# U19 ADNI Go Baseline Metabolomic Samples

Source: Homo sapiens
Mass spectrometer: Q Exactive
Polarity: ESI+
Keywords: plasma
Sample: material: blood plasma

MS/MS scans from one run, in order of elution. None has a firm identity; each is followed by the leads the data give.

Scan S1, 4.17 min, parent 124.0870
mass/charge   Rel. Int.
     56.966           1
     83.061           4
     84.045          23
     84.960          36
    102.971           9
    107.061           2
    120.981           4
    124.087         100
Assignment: Ion formula probably C6H10N3+. This spectrum alone may not be enough to confirm it.

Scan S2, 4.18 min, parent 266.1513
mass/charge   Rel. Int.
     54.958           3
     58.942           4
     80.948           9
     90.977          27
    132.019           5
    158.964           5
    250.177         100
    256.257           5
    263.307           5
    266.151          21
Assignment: Ion formula probably C13H25KNO2+. This ion alone may not settle the call. Much of the strong signal is not assigned to this ion.

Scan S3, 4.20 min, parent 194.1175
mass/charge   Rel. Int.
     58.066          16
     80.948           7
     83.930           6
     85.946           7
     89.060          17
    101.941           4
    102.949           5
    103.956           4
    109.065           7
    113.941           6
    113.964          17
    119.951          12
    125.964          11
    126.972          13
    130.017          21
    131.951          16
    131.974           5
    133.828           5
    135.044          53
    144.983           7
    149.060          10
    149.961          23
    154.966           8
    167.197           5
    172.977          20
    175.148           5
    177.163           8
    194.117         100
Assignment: Ion formula C11H16NO2+; adduct and structure open. A better scan would help confirm this.

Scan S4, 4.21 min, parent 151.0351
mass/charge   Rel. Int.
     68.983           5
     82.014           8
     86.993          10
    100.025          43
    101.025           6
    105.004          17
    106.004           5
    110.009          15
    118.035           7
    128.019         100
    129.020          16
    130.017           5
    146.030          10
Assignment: Reads as magnesium adduct ion (MgC5H7N2O2+). Estimated probability 0.79.

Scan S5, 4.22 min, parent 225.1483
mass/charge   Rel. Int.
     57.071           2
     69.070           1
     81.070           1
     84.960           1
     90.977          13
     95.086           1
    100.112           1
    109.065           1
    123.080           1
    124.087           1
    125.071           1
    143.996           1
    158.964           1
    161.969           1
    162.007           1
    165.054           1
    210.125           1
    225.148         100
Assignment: Ion formula C13H21O3+; adduct and structure open. A better scan would help confirm this.

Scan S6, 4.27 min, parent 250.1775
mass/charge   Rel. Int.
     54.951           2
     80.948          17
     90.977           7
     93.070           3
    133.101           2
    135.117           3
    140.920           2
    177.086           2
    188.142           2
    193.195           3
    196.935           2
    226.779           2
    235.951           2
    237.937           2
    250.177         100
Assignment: Ion formula C13H25NNaO2+; adduct and structure open. This ion alone may not settle the call.

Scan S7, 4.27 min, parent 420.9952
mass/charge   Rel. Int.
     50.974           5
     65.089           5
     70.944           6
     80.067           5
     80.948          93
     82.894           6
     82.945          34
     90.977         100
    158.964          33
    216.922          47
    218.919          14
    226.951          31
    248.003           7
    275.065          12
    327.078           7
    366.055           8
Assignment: Reads as inorganic or metal-containing ion. Estimated probability 0.80.

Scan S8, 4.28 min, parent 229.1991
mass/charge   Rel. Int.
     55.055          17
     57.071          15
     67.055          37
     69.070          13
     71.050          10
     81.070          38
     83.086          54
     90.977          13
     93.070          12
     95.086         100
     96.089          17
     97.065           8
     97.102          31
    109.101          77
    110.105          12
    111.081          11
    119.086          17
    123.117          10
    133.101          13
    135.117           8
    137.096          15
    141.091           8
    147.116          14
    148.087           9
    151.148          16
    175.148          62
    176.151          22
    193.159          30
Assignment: Ion formula C13H26NO2+; adduct and structure open. What was isolated is the M+1 isotope of that ion. Estimated probability 0.98.

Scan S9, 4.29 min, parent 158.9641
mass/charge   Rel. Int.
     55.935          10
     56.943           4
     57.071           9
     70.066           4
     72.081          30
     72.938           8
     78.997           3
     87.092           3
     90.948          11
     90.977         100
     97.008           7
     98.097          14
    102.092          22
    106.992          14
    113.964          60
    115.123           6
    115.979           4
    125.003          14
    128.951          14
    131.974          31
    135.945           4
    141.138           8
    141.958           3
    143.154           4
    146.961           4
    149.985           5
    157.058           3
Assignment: Reads as inorganic or metal-containing ion. Estimated probability 0.80.

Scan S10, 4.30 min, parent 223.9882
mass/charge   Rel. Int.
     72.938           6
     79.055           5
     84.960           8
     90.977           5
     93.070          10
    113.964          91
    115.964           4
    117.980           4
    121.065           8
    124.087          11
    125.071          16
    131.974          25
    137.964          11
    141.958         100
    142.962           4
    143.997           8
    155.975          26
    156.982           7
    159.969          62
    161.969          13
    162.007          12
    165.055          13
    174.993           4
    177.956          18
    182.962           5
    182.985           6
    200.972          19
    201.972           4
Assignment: Reads as inorganic or metal-containing ion. Estimated probability 0.80.

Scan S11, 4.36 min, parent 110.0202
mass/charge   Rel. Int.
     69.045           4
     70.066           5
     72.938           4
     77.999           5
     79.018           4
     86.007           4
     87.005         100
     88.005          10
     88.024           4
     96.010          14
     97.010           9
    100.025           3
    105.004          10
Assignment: Reads as magnesium adduct ion (MgC2H4N3O+). Estimated probability 0.91.

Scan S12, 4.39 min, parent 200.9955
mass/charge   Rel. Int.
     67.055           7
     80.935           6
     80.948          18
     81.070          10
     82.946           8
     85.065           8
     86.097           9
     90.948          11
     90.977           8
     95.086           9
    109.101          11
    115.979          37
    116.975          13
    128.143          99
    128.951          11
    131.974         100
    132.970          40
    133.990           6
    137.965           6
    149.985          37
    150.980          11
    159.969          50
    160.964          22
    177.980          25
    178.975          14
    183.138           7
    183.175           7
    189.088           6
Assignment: Reads as inorganic or metal-containing ion. Estimated probability 0.80.

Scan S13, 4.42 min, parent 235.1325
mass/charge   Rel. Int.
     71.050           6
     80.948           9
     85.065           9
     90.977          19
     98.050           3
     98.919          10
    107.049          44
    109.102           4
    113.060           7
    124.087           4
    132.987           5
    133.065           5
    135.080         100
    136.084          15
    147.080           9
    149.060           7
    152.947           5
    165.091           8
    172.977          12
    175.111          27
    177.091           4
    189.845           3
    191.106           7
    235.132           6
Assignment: Likely formula C14H18O3 ([M+H]+, ion C14H19O3+). Estimated probability 0.83.
Peaks:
  71.050 C4H7O+
  85.065 C5H9O+
  107.049 C7H7O+
  113.060 C6H9O2+
  133.065 C9H9O+
  135.080 C9H11O+
  147.080 C10H11O+ (loss of C4H8O2)
  149.060 C9H9O2+ (loss of C5H10O)
  165.091 C10H13O2+ (loss of C4H6O)
  175.111 C12H15O+ (loss of C2H4O2)
  177.091 C11H13O2+ (loss of C3H6O)
  191.106 C12H15O2+ (loss of C2H4O)
  235.132 precursor

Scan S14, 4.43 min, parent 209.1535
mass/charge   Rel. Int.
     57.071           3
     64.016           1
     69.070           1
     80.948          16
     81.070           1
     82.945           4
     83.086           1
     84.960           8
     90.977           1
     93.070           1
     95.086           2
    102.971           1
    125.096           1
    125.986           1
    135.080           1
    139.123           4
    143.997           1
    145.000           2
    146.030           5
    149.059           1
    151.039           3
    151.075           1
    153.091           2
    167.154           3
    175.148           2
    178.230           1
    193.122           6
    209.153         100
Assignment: Ion formula C13H21O2+; adduct and structure open. A better scan would help confirm this.

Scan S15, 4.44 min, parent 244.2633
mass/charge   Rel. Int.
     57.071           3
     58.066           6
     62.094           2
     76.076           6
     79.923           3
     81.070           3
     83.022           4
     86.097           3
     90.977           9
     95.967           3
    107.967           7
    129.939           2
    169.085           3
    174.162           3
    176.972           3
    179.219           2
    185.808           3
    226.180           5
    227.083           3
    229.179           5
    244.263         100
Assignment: Likely formula C15H33NO ([M+H]+, ion C15H34NO+).

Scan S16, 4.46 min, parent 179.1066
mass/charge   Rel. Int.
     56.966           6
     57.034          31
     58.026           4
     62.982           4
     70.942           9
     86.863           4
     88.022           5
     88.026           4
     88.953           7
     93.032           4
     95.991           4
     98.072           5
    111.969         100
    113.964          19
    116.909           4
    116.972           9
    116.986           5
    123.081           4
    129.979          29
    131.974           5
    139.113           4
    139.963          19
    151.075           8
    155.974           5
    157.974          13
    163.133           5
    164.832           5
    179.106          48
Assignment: Ion formula C11H15O2+; adduct and structure open. A better scan would help confirm this. Much of the strong signal is not assigned to this ion.

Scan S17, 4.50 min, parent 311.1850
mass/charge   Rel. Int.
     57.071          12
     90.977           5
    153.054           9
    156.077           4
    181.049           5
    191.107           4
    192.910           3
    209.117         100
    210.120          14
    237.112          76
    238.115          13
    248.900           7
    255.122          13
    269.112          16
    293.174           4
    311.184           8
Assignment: Likely formula C17H26O5 ([M+H]+, ion C17H27O5+). Estimated probability 0.80.
Peaks:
  57.071 C4H9+
  153.054 C8H9O3+
  181.049 C9H9O4+
  191.107 C12H15O2+
  209.117 C12H17O3+
  237.112 C13H17O4+ (loss of C4H10O)
  255.122 C13H19O5+ (loss of C4H8)
  293.174 C17H25O4+ (loss of H2O)
  311.184 precursor

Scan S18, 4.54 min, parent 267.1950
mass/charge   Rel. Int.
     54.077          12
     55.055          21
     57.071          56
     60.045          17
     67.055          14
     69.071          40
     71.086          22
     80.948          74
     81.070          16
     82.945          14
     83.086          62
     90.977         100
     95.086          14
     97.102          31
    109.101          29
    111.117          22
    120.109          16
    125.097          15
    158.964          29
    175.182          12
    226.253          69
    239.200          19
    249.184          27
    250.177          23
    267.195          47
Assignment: Ion formula probably C16H27O3+. Estimated probability 0.77.
Peaks:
  55.055 C4H7+
  57.071 C4H9+
  67.055 C5H7+
  69.071 C5H9+
  71.086 C5H11+
  81.070 C6H9+
  83.086 C6H11+
  95.086 C7H11+
  97.102 C7H13+
  109.101 C8H13+
  111.117 C8H15+
  125.097 C8H13O+
  239.200 C15H27O2+ (loss of CO)
  249.184 C16H25O2+ (loss of H2O)
  267.195 precursor

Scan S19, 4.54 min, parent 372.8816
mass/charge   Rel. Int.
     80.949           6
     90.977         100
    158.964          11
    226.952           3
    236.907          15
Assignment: Reads as inorganic or metal-containing ion. Estimated probability 0.80.
